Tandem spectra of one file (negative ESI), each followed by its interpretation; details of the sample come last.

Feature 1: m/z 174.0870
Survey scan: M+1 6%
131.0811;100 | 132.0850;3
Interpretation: Tentative composition C6H12N3O3-. A better scan would help confirm this. Much of the strong signal is not assigned to this ion. Eluted at 8.2 min. CE 35.

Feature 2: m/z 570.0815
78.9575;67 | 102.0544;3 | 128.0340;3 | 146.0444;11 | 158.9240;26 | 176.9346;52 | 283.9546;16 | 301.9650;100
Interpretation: Likely inorganic or metal-containing ion. Eluted at 8.3 min. CE 35.

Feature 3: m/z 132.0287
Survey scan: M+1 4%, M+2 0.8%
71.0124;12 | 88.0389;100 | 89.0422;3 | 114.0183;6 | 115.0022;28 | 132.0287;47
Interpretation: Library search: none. No formula scored well. Precursor loses NH3 to 115.0022, CO2 to 88.0389. Low-mass fragments fit 114.0183 C4H4NO3-. Eluted at 8.3 min. CE 35.

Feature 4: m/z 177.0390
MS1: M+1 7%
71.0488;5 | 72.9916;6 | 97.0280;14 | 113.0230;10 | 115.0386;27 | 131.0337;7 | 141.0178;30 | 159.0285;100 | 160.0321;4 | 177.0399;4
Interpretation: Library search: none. No formula scored well. Precursor loses H2O to 159.0285, 2 H2O to 141.0178, CH2O2 + H2O to 113.0230. Eluted at 8.4 min. CE 35.

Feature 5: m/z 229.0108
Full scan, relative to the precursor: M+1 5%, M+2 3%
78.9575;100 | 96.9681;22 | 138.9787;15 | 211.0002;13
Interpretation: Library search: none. No formula scored well. Precursor loses H2O to 211.0002, C5H8O4 to 96.9681. Eluted at 8.6 min. CE 35.

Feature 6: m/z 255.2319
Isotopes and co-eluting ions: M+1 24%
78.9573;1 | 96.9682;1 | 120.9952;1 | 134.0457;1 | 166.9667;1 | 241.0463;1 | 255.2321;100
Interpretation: Tentative composition C16H31O2-. Eluted at 8.6 min. CE 35.

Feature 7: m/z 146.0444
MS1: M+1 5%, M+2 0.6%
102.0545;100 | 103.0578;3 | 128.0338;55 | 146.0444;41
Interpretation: The ion is C5H8NO4-. A better scan would help confirm this. Eluted at 8.6 min. CE 35.

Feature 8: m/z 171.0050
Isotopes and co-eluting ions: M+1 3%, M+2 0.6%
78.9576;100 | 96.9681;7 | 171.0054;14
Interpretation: [M-H]- of C3H9O6P; best candidate, uncertain: Glycerol 3-phosphate, O=P(O)(O)OCC(O)CO. Much of the strong signal is not assigned to this ion. Eluted at 8.7 min. CE 35.

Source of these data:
Sample origin: Saccharomyces cerevisiae
Instrument: Thermo Q Exactive Orbitrap
Preparation in this study: Cells washed with ammonium acetate, extracted in 80% methanol at -80C, dried and reconstituted in 50% acetonitrile; HILIC (ZIC-pHILIC, pH 9.7) on Vanquish UHPLC with Q Exactive, polarity switching, full scan 70-1000.
Extract: 80% methanol
Material: yeast cells
Genotype: wild type
Medium: yeast Synthetic Complete Medium
Dataset: A pathogenic role for histone H3 copper reductase activity in a yeast model of Friedreich’s Ataxia
